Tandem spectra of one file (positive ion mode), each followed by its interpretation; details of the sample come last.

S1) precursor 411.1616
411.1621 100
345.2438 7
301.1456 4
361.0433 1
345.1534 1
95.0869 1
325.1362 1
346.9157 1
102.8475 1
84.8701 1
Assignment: Best ion formula, uncertain: C18H28NaO9+. This ion alone may not settle the call. Observed at 6.8 min.

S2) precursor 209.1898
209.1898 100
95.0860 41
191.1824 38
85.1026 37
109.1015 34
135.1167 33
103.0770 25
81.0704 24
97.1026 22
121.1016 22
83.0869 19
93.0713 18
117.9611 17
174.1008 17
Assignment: The ion is C14H25O+. A better scan would help confirm this. Observed at 6.8 min.

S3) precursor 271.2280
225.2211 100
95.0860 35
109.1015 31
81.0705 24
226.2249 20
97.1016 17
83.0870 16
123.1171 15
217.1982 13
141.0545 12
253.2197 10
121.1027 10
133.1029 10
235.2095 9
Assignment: Best ion formula, uncertain: C16H31O3+. This ion alone may not settle the call. Observed at 6.8 min.

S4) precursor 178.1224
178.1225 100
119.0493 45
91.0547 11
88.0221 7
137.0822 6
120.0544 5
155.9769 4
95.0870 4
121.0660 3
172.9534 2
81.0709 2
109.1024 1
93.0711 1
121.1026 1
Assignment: The ion is C11H16NO+. A better scan would help confirm this. Confidence 0.98. Observed at 6.8 min.
Peaks: 178.1225 C11H16NO+ precursor | 121.0660 C8H9O+ (loss of C3H7N) | 119.0493 C8H7O+ (loss of C3H9N) | 91.0547 C7H7+ (loss of C4H9NO)

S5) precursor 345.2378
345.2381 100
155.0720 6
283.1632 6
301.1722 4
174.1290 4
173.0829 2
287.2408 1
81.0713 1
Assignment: By mass alone: 174.1290 C12H16N+. Observed at 6.8 min.

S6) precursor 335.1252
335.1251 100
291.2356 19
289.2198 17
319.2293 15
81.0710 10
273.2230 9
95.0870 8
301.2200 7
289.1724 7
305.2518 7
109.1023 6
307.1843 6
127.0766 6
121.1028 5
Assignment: Best ion formula, uncertain: C19H20NaO4+. This ion alone may not settle the call. Observed at 6.8 min.

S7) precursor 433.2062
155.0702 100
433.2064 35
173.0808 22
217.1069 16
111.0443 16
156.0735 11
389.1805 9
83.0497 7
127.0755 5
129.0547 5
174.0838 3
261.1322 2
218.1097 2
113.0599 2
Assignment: Tentatively 1,4,7,14,17,20-hexaoxacyclohexacosane-8,13,21,26-tetrone, O=C1CCCCC(=O)OCCOCCOC(=O)CCCCC(=O)OCCOCCO1 (C20H32O10, [M+H]+). Likely class: Carboxylic acids and derivatives. Confidence 0.67. Observed at 6.9 min.
Structure candidates for C20H32O10 [M+H]+, most likely first: 1,4,7,14,17,20-hexaoxacyclohexacosane-8,13,21,26-tetrone, O=C1CCCCC(=O)OCCOCCOC(=O)CCCCC(=O)OCCOCCO1 67% | none of these 33%
Peaks: 433.2064 C20H33O10+ precursor | 389.1805 C18H29O9+ (loss of C2H4O) | 173.0808 C8H13O4+ | 155.0702 C8H11O3+ | 129.0547 C6H9O3+ | 127.0755 C7H11O2+ | 111.0443 C6H7O2+ | 83.0497 C5H7O+

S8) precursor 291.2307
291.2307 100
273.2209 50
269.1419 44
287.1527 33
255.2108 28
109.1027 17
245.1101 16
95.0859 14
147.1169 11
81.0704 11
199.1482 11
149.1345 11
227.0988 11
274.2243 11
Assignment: Neutral losses: H2O to 273.2209, 2 H2O to 255.2108. By mass alone: 147.1169 C11H15+, 95.0859 C7H11+, 81.0704 C6H9+. Observed at 6.9 min.

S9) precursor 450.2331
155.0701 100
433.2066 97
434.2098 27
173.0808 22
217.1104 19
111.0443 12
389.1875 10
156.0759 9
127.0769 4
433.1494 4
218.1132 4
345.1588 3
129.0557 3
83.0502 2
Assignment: Likely 1,4,7,14,17,20-hexaoxacyclohexacosane-8,13,21,26-tetrone, O=C1CCCCC(=O)OCCOCCOC(=O)CCCCC(=O)OCCOCCO1 (C20H32O10, [M+NH4]+). Likely class: Carboxylic acids and derivatives. Confidence 0.74. Observed at 6.9 min.
Structure candidates for C20H32O10 [M+NH4]+, most likely first: 1,4,7,14,17,20-hexaoxacyclohexacosane-8,13,21,26-tetrone, O=C1CCCCC(=O)OCCOCCOC(=O)CCCCC(=O)OCCOCCO1 74% | none of these 26%
Peaks: 217.1104 C13H15NO2+• | 173.0808 C8H13O4+ | 155.0701 C8H11O3+ | 111.0443 C6H7O2+

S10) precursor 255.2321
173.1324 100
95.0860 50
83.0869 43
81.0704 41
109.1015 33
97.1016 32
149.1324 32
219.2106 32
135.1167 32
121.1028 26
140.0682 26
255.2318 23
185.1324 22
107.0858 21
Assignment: The ion is C16H31O2+. A better scan would help confirm this. Observed at 6.9 min.

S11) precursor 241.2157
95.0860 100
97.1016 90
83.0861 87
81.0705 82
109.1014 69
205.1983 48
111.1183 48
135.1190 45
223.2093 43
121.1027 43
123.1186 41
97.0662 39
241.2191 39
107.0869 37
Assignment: Likely formula C15H28O2 ([M+H]+, ion C15H29O2+). A better scan would help confirm this. Confidence 0.89. Observed at 6.9 min.
Peaks: 241.2191 C15H29O2+ precursor | 109.1014 C8H13+ (loss of C7H16O2) | 107.0869 C8H11+ (loss of C7H18O2) | 97.1016 C7H13+ (loss of C8H16O2) | 95.0860 C7H11+ (loss of C8H18O2) | 83.0861 C6H11+ (loss of C9H18O2) | 81.0705 C6H9+ (loss of C9H20O2)

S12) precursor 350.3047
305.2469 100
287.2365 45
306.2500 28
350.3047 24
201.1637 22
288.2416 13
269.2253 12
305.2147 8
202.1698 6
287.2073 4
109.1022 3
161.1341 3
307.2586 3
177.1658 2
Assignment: Best ion formula, uncertain: C22H40NO2+. A better scan would help confirm this. Observed at 7.0 min.

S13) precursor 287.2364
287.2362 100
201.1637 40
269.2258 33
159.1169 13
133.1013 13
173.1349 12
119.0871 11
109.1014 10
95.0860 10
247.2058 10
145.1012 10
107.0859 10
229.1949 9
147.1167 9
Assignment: By mass alone: 159.1169 C12H15+, 145.1012 C11H13+, 133.1013 C10H13+, 109.1014 C8H13+, 107.0859 C8H11+, 95.0860 C7H11+. Observed at 7.0 min.

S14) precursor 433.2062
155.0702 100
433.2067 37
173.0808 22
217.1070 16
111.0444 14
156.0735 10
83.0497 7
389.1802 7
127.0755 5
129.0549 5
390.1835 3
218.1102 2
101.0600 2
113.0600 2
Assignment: Tentatively 1,4,7,14,17,20-hexaoxacyclohexacosane-8,13,21,26-tetrone, O=C1CCCCC(=O)OCCOCCOC(=O)CCCCC(=O)OCCOCCO1 (C20H32O10, [M+H]+). Likely class: Carboxylic acids and derivatives. Confidence 0.67. Observed at 7.0 min.
Structure candidates for C20H32O10 [M+H]+, most likely first: 1,4,7,14,17,20-hexaoxacyclohexacosane-8,13,21,26-tetrone, O=C1CCCCC(=O)OCCOCCOC(=O)CCCCC(=O)OCCOCCO1 67% | none of these 33%
Peaks: 433.2067 C20H33O10+ precursor | 217.1070 C10H17O5+ | 173.0808 C8H13O4+ | 155.0702 C8H11O3+ | 129.0549 C6H9O3+ | 127.0755 C7H11O2+ | 111.0444 C6H7O2+ | 83.0497 C5H7O+

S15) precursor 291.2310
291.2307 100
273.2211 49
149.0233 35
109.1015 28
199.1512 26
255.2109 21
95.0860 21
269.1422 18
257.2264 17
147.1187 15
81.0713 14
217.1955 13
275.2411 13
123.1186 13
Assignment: Neutral losses: H2O to 273.2211, 2 H2O to 255.2109. By mass alone: 109.1015 C8H13+, 95.0860 C7H11+. Observed at 7.0 min.

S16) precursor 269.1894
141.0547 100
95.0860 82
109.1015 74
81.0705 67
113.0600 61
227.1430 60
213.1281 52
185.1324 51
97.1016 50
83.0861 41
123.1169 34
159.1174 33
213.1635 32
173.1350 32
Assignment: Neutral losses: C3H6 to 227.1430, C4H8 to 213.1281. By mass alone: 159.1174 C12H15+, 123.1169 C9H15+, 109.1015 C8H13+, 97.1016 C7H13+, 95.0860 C7H11+, 83.0861 C6H11+, 81.0705 C6H9+. Observed at 7.0 min.

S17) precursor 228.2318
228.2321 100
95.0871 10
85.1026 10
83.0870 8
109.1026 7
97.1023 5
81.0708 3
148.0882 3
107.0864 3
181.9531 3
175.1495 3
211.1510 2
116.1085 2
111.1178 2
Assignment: Best ion formula, uncertain: C14H30NO+. Observed at 7.0 min.

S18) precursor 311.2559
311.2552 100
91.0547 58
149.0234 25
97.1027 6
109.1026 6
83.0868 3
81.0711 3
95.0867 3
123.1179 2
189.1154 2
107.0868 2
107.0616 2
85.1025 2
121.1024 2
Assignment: Best ion formula, uncertain: C17H36NaO3+. Observed at 7.0 min.

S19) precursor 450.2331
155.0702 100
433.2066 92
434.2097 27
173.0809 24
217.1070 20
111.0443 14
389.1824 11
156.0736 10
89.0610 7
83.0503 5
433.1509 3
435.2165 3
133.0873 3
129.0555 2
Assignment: Likely 1,4,7,14,17,20-hexaoxacyclohexacosane-8,13,21,26-tetrone, O=C1CCCCC(=O)OCCOCCOC(=O)CCCCC(=O)OCCOCCO1 (C20H32O10, [M+NH4]+). Likely class: Carboxylic acids and derivatives. Confidence 0.74. Observed at 7.0 min.
Structure candidates for C20H32O10 [M+NH4]+, most likely first: 1,4,7,14,17,20-hexaoxacyclohexacosane-8,13,21,26-tetrone, O=C1CCCCC(=O)OCCOCCOC(=O)CCCCC(=O)OCCOCCO1 74% | none of these 26%
Peaks: 389.1824 C18H29O9+ (loss of C2H7NO) | 217.1070 C10H17O5+ | 173.0809 C8H13O4+ | 155.0702 C8H11O3+ | 111.0443 C6H7O2+ | 89.0610 C4H9O2+ | 83.0503 C5H7O+

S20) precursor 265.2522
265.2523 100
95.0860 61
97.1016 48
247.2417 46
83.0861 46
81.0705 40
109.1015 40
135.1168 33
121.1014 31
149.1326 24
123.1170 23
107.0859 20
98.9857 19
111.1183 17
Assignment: The ion is C18H33O+. Likely class: Fatty Acyls. Confidence 1.00. Observed at 7.0 min.
Peaks: 265.2523 C18H33O+ precursor | 149.1326 C11H17+ (loss of C7H16O) | 135.1168 C10H15+ (loss of C8H18O) | 123.1170 C9H15+ (loss of C9H18O) | 121.1014 C9H13+ (loss of C9H20O) | 109.1015 C8H13+ (loss of C10H20O) | 107.0859 C8H11+ (loss of C10H22O) | 97.1016 C7H13+ (loss of C11H20O) | 95.0860 C7H11+ (loss of C11H22O) | 83.0861 C6H11+ (loss of C12H22O) | 81.0705 C6H9+ (loss of C12H24O)

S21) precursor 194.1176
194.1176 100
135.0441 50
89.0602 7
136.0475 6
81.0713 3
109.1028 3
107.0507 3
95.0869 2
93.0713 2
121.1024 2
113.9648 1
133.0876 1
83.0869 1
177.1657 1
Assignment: The ion is C11H16NO2+. A better scan would help confirm this. Confidence 0.97. Observed at 7.0 min.
Peaks: 194.1176 C11H16NO2+ precursor | 135.0441 C8H7O2+ (loss of C3H9N) | 95.0869 C7H11+ (loss of C4H5NO2)

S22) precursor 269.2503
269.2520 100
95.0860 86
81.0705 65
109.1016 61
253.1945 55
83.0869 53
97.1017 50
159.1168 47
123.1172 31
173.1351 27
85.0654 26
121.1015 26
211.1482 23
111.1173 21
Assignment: No annotation. Observed at 7.0 min.

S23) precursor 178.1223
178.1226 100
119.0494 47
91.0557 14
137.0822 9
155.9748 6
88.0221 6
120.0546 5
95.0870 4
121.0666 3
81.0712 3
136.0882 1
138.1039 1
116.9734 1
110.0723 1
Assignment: The ion is C11H16NO+. A better scan would help confirm this. Confidence 0.94. Observed at 7.0 min.
Peaks: 178.1226 C11H16NO+ precursor | 119.0494 C8H7O+ (loss of C3H9N) | 81.0712 C6H9+ (loss of C5H7NO)

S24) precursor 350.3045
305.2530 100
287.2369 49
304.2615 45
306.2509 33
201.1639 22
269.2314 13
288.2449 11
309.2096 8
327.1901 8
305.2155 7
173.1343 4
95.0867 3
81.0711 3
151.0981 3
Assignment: Best ion formula, uncertain: C22H40NO2+. A better scan would help confirm this. Observed at 7.1 min.

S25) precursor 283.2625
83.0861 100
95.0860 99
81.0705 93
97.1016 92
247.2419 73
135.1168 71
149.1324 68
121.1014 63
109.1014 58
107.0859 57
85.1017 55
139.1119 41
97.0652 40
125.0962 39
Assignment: Likely formula C18H34O2 ([M+H]+, ion C18H35O2+). Likely class: Fatty Acyls. Confidence 0.87. Observed at 7.1 min.
Peaks: 247.2419 C18H31+ (loss of 2 H2O) | 149.1324 C11H17+ (loss of C7H18O2) | 139.1119 C9H15O+ (loss of C9H20O) | 135.1168 C10H15+ (loss of C8H20O2) | 125.0962 C8H13O+ (loss of C10H22O) | 121.1014 C9H13+ (loss of C9H22O2) | 109.1014 C8H13+ (loss of C10H22O2) | 107.0859 C8H11+ (loss of C10H24O2) | 97.1016 C7H13+ (loss of C11H22O2) | 97.0652 C6H9O+ (loss of C12H26O) | 95.0860 C7H11+ (loss of C11H24O2) | 85.1017 C6H13+ (loss of C12H22O2) | 83.0861 C6H11+ | 81.0705 C6H9+

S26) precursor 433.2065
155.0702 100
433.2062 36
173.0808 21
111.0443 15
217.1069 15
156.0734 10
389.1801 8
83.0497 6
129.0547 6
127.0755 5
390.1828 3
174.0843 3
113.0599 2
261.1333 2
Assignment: Tentatively 1,4,7,14,17,20-hexaoxacyclohexacosane-8,13,21,26-tetrone, O=C1CCCCC(=O)OCCOCCOC(=O)CCCCC(=O)OCCOCCO1 (C20H32O10, [M+H]+). Likely class: Carboxylic acids and derivatives. Confidence 0.67. Observed at 7.1 min.
Structure candidates for C20H32O10 [M+H]+, most likely first: 1,4,7,14,17,20-hexaoxacyclohexacosane-8,13,21,26-tetrone, O=C1CCCCC(=O)OCCOCCOC(=O)CCCCC(=O)OCCOCCO1 67% | none of these 33%
Peaks: 433.2062 C20H33O10+ precursor | 173.0808 C8H13O4+ | 155.0702 C8H11O3+ | 129.0547 C6H9O3+ | 127.0755 C7H11O2+ | 111.0443 C6H7O2+ | 83.0497 C5H7O+

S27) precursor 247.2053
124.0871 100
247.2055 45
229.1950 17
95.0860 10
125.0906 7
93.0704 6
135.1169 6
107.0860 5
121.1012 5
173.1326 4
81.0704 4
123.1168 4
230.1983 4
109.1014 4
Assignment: The ion is C17H27O+. Observed at 7.1 min.

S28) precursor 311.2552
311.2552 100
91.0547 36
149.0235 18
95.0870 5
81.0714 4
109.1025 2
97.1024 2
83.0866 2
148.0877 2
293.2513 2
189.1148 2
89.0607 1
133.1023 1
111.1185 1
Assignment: By mass alone: 91.0547 C7H7+. Observed at 7.1 min.

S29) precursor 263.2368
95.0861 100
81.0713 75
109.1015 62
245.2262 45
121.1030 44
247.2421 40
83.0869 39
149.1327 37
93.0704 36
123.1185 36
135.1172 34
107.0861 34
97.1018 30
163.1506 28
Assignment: Neutral losses: H2O to 245.2262. By mass alone: 149.1327 C11H17+, 135.1172 C10H15+, 109.1015 C8H13+, 107.0861 C8H11+, 97.1018 C7H13+, 95.0861 C7H11+, 93.0704 C7H9+. Observed at 7.1 min.

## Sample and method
Source: Homo sapiens
Acquired on: Q Exactive
Study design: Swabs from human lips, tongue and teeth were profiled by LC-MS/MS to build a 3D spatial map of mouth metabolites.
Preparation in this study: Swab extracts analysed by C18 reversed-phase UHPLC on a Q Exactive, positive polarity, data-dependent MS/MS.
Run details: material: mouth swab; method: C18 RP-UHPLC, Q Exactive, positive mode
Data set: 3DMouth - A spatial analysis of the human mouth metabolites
Tags: Human, Swab, Mouth, Teeth
Accession: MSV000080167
